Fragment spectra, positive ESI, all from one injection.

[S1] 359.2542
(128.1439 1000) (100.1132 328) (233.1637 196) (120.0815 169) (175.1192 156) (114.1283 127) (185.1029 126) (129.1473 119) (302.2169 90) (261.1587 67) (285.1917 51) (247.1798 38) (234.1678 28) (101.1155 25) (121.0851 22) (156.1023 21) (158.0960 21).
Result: Small ions: 128.1439 C8H18N+, 120.0815 C8H10N+, 114.1283 C7H16N+. Commonly read as 120.0815 (phenylalanine immonium), though other structures fit. Retention time: 3.6 min.

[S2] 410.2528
(243.2108 1000) [C18H27+] (173.1322 798) [C13H17+] (135.1162 667) [C10H15+] (147.1181 607) (289.2166 604) [C19H29O2+] (253.1948 581) [C19H25+] (261.2213 542) [C18H29O+] (161.1324 529) [C12H17+] (145.1026 490) (159.1200 453) (271.2008 406) (149.1331 375) [C11H17+] (133.1018 365) [C10H13+] (193.1246 292) (107.0855 270) [C8H11+] (187.1527 238) (299.2030 211) (109.1009 206) [C8H13+].
Result: Ion formula probably C22H36NO6+. Retention time: 3.7 min.

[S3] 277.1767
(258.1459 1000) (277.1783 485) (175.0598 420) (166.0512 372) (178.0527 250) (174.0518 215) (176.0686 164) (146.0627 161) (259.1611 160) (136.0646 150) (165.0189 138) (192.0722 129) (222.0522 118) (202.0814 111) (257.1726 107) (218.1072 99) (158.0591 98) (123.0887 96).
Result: No confident match or formula. Retention time: 3.7 min.

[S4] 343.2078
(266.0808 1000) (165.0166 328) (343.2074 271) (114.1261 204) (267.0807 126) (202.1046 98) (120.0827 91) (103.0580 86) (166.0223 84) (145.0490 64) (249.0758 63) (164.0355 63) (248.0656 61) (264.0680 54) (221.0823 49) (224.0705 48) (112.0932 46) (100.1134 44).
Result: Ion formula probably C16H32NaO6+. A better scan would help confirm this. Much of the strong signal is not assigned to this ion. Retention time: 3.7 min.

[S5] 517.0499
(231.0144 1000) (178.0635 922) [C7H13ClNO2+] (287.0431 871) (234.0634 295) [C11H10N2O4+•] (205.0621 245) [C9H14ClO3+] (289.0398 212) (424.1021 141) [C19H21ClN2O7+•] (163.0412 131) (141.0301 117) [C5H5N2O3+] (288.0467 111) (187.0495 102) [C10H7N2O2+] (232.0187 99) (188.0592 93) (192.0648 88) [C10H10NO3+] (153.0297 85) [C6H5N2O3+] (233.0116 84) (263.1031 82) (109.0305 81).
Result: Ion C20H22ClN2O8S2+, likely [M+H]+ of C20H21ClN2O8S2; structure open. Retention time: 3.7 min.
Candidates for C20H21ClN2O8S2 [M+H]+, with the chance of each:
- COc1ccc(C2SSC34CC5(O)C(Cl)C=CC(O)C5ON3C(=O)C2NC4=O)c(O)c1OC (41%)
- COc1cc(C2SSC34CC5(O)C(Cl)C=CC(O)C5ON3C(=O)C2NC4=O)cc(O)c1OC (7%)
- COc1cc(OC)c(O)c(C2SSC34CC5(O)C(Cl)C=CC(O)C5ON3C(=O)C2NC4=O)c1 (6%)
- something else (46%)

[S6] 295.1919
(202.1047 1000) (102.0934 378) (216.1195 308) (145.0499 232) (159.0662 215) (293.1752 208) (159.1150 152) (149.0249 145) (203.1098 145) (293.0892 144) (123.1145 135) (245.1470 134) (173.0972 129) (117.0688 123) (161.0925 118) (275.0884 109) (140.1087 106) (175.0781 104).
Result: No confident match or formula. Retention time: 3.7 min.

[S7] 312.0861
(268.0965 1000) [C16H14NO3+] (266.0800 344) [C16H12NO3+] (165.0186 273) [C8H5O4+] (120.0832 131) (202.1072 109) (267.0851 104) (269.0950 98) (105.0705 92) [C8H9+] (310.1704 88) (103.0554 82) (190.0472 72) (166.0476 71) (223.0763 69) [C15H11O2+] (309.1296 69) (199.1096 62) (157.0961 61) (196.0772 61) (162.0608 55).
Result: Ion C17H14NO5+, likely [M+H]+ of C17H13NO5; structure open. Retention time: 3.8 min.

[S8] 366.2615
(128.1440 1000) [C8H18N+] (100.1138 386) (175.1180 272) (247.1804 239) (120.0817 203) [C8H10N+] (302.2186 143) (185.1027 140) (174.0906 89) [C11H12NO+] (129.1458 85) (285.1894 78) (156.1011 75) [C8H14NO2+] (206.1218 63) (248.1846 50) (128.1083 44) (303.2005 41) (269.1472 39) (114.1311 36) (278.1050 36).
Result: Ion formula probably C21H36NO4+. A better scan would help confirm this. Retention time: 3.8 min.

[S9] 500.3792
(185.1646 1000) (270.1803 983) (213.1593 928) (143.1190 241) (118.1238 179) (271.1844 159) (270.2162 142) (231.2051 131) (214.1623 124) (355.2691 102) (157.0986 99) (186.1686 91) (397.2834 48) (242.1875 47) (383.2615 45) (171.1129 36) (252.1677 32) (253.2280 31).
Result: No confident match or formula. Retention time: 3.8 min.

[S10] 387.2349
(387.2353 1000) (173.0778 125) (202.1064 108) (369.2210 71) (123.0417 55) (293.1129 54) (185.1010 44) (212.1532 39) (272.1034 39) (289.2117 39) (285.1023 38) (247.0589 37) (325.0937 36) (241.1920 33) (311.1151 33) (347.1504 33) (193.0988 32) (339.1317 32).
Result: The ion is C18H36NaO7+. A better scan would help confirm this. Retention time: 3.8 min.

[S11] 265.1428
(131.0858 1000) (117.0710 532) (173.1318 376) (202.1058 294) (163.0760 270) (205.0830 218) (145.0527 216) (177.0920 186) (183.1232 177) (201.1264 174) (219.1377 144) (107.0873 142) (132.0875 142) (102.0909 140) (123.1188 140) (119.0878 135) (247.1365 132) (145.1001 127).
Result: Ion C15H21O4+, likely [M+H]+ of C15H20O4; structure open. Retention time: 3.9 min.

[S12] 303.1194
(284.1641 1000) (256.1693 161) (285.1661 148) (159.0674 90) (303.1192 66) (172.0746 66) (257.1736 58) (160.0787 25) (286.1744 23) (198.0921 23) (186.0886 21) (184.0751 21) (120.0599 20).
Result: Ion formula probably C15H20NaO5+. A better scan would help confirm this. Much of the strong signal is not assigned to this ion. Retention time: 4.0 min.

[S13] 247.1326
(131.0865 1000) [C10H11+] (159.0809 626) [C11H11O+] (201.1282 594) [C14H17O+] (145.1022 565) (143.0865 510) [C11H11+] (117.0723 402) (159.1162 337) [C12H15+] (105.0706 325) [C8H9+] (128.0633 311) (183.1189 291) (173.1346 267) (158.1092 247) [C12H14+•] (187.0764 241) [C12H11O2+] (129.0703 224) [C10H9+] (107.0877 217) (145.0648 216) [C10H9O+] (157.1039 213) (116.0620 200) [C9H8+•].
Result: The ion is C15H19O3+. A better scan would help confirm this. Retention time: 4.0 min.

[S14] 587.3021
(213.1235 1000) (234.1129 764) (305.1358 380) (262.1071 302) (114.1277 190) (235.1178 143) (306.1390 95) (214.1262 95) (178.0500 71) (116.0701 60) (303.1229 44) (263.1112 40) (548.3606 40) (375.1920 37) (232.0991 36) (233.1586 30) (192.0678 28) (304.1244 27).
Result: Small ions: 116.0701 C5H10NO2+, 114.1277 C7H16N+. Retention time: 4.0 min.

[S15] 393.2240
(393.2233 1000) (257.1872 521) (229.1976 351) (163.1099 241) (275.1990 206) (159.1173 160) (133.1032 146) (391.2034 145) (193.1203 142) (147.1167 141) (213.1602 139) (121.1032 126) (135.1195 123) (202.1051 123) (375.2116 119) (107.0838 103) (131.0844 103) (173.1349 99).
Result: Ion formula probably C20H34NaO6+. Retention time: 4.1 min.

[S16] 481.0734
(231.0142 1000) (178.0623 112) [C10H10O3+•] (159.1151 107) (141.0316 99) (251.0673 91) (232.0175 85) (114.1300 68) (197.0252 64) (110.0725 62) (188.0646 57) (388.1218 56) (247.1050 56) (198.0350 55) (100.1147 48) (154.0636 45) (113.0351 44) [C4H5N2O2+] (126.0429 44) (332.1315 44).
Result: Ion C20H21N2O8S2+, likely [M+H]+ of C20H20N2O8S2; structure open. A better scan would help confirm this. Retention time: 4.1 min.
Candidates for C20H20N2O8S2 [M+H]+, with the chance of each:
- Gliovirin, COc1ccc(C2SSC34CC56OC5C=CC(O)C6ON3C(=O)C2NC4=O)c(O)c1OC (13%)
- COc1ccc(C2SC3NC(=O)C4(CC56OC5C=CC(O)C6ON4C3=O)S2)c(O)c1OC (4%)
- something else (83%)

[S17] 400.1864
(241.0968 1000) [C14H13N2O2+] (151.0387 129) [C8H7O3+] (242.1016 128) (163.0491 122) (224.0786 100) (146.0652 60) (150.0451 59) (299.1729 59) (202.1029 59) (223.0912 50) (213.1006 47) (145.0557 44) (243.0520 38) (114.1269 37) (246.1300 37) (214.1270 36) (231.0648 36) (186.0916 34).
Result: Ion C21H26N3O5+, likely [M+H]+ of C21H25N3O5; structure open. Retention time: 4.1 min.

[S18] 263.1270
(175.0756 1000) [C11H11O2+] (131.0865 969) [C10H11+] (159.0798 709) [C11H11O+] (143.0857 691) [C11H11+] (171.1178 662) [C13H15+] (156.0943 615) [C12H12+•] (203.0702 600) [C12H11O3+] (199.1124 599) [C14H15O+] (129.0700 553) [C10H9+] (105.0713 440) (128.0629 415) [C10H8+•] (145.1015 358) [C11H13+] (119.0868 309) (157.0647 303) [C11H9O+] (157.1005 303) (217.1232 283) [C14H17O2+] (142.0780 281) [C11H10+•] (189.1280 275) [C13H17O+].
Result: Ion C15H19O4+, likely [M+H]+ of C15H18O4; structure open. Retention time: 4.2 min.

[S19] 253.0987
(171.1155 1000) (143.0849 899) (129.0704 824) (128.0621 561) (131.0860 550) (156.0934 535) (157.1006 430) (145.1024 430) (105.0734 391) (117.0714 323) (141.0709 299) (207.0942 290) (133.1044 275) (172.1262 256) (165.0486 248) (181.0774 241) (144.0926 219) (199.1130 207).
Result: Losses from the precursor: CH2O2 to 207.0942. Small ions: 157.1006 C12H13+, 143.0849 C11H11+, 131.0860 C10H11+, 129.0704 C10H9+. Retention time: 4.3 min.

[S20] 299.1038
(129.0701 1000) [C10H9+] (207.0928 989) [C13H16Cl+] (171.1177 961) [C13H15+] (131.0863 934) [C10H11+] (199.1112 879) [C14H15O+] (143.0835 777) (156.0934 694) [C12H12+•] (145.0996 619) (159.0829 531) (235.0872 487) [C14H16ClO+] (157.0983 418) (173.1303 384) (217.1247 377) (157.0640 367) [C11H9O+] (203.0695 342) [C12H11O3+] (209.0924 333) (211.0519 302) [C11H12ClO2+] (142.0789 267).
Result: Ion formula probably C15H20ClO4+. Retention time: 4.3 min.
Candidates, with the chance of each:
- Heptelidic acid chlorohydrin, CC(C)C1CCC(O)(CCl)C2C(=O)OCC(C(=O)O)=CC12 as [M+H-H2O]+ (29%)
- CC(C)C1CC=C(CCl)C2C(=O)OCC(C(=O)O)=CC21 as [M+H]+ (in silico) (3%)
- something else (68%)

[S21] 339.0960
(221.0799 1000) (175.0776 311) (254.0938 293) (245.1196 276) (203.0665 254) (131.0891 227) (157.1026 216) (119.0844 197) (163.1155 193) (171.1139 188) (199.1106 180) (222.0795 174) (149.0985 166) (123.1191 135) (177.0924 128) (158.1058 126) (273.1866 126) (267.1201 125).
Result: The ion is C15H21ClNaO5+. A better scan would help confirm this. Retention time: 4.3 min.

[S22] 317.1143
(171.1175 1000) [C13H15+] (129.0702 812) [C10H9+] (131.0862 722) [C10H11+] (207.0927 691) [C13H16Cl+] (199.1123 589) [C14H15O+] (175.0775 496) (173.1327 464) [C13H17+] (143.0860 455) [C11H11+] (217.1213 439) [C14H17O2+] (193.0414 305) (159.0813 288) [C11H11O+] (157.0989 264) (209.0942 262) [C9H18ClO3+] (145.0999 255) (157.0661 253) (156.0932 251) [C12H12+•] (119.0858 236) [C9H11+] (117.0716 226).
Result: [M+H]+ of C15H21ClO5; best candidate, uncertain: Heptelidic acid chlorohydrin, CC(C)C1CCC(O)(CCl)C2C(=O)OCC(C(=O)O)=CC12. Likely class: Prenol lipids. Retention time: 4.3 min.
Candidates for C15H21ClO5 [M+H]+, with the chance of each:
- Heptelidic acid chlorohydrin, CC(C)C1CCC(O)(CCl)C2C(=O)OCC(C(=O)O)=CC12 (59%)
- Rhinomilisin I, CC(C(=O)O)C1CCC(O)(CCl)C2CCC(C(=O)O)=CC12 (6%)
- something else (35%)

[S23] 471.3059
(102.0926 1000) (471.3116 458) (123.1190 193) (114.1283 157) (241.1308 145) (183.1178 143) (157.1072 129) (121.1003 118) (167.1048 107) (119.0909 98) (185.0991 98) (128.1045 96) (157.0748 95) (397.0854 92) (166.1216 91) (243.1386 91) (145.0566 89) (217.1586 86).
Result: Ion formula probably C24H43N2O7+. A better scan would help confirm this. Retention time: 4.4 min.

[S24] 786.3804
(786.3809 1000) [C39H53N7NaO9+ precursor] (742.3538 50) (758.3862 18) [C38H53N7NaO8+] (768.3567 16) (743.3710 15) [C38H52N6NaO8+] (185.0956 11) [C13H13O+] (759.3973 9) (769.3693 8) (644.0181 6) (177.0518 6) (453.1829 6) (510.2385 5) (744.3676 5) [C37H51N7NaO8+] (423.1982 5) (263.1244 5).
Result: Ion formula probably C39H53N7NaO9+. A better scan would help confirm this. Retention time: 4.4 min.
Candidates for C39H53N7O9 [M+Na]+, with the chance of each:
- Talaromin A, CCC(C)C1NC(=O)C(C)NC(=O)C(C(C)O)NC(=O)C(Cc2ccc(O)cc2)NC(=O)C(C(C)C)NC(=O)c2ccccc2NC(=O)C2CCCN2C1=O (10%)
- something else (90%)

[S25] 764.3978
(217.0965 1000) [C12H13N2O2+] (764.4005 407) [C39H54N7O9+ precursor] (417.2114 347) (336.1548 304) [C16H22N3O5+] (435.2229 272) [C21H31N4O6+] (536.2484 271) (316.1648 271) [C17H22N3O3+] (219.1123 266) [C12H15N2O2+] (318.1460 266) (346.1742 265) (218.0989 211) (548.3070 204) [C27H42N5O7+] (651.3232 192) [C34H45N5O8+•] (263.1418 169) (235.1428 166) (554.2568 161) [C23H36N7O9+] (364.1907 155) [C23H26NO3+] (265.1160 153).
Result: Ion C39H54N7O9+, likely [M+H]+ of C39H53N7O9; structure open. Likely class: Carboxylic acids and derivatives. A better scan would help confirm this. Retention time: 4.4 min.
Candidates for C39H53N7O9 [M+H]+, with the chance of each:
- Talaromin A, CCC(C)C1NC(=O)C(C)NC(=O)C(C(C)O)NC(=O)C(Cc2ccc(O)cc2)NC(=O)C(C(C)C)NC(=O)c2ccccc2NC(=O)C2CCCN2C1=O (16%)
- something else (84%)

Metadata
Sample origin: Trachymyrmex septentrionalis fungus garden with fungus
MS platform: maXis
Study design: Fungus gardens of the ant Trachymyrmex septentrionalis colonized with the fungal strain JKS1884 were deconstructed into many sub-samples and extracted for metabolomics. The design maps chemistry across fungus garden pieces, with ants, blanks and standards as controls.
Strain: JKS1884
Extract: dichloromethane-methanol 2:1
Material: fungus garden
Method: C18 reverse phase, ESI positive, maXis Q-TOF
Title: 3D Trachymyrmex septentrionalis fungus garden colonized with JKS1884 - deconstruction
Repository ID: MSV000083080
